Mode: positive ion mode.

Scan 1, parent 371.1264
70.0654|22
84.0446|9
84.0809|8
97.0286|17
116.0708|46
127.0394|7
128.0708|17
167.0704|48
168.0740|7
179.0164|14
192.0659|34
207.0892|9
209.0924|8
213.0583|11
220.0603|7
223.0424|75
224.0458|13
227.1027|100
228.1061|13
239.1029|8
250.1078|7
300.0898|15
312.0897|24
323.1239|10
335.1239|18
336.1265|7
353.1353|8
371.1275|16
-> Low-mass fragments fit 128.0708 C6H10NO2+, 127.0394 C6H7O3+, 116.0708 C5H10NO2+, 97.0286 C5H5O2+, 84.0809 C5H10N+, 84.0446 C4H6NO+, 70.0654 C4H8N+. Commonly read as 70.0654 (proline immonium), though other structures fit. Ranked ion formulas (unconfirmed): C16H23N2O6S+ (score 0.09, explains 97%). tR 0.6 min.

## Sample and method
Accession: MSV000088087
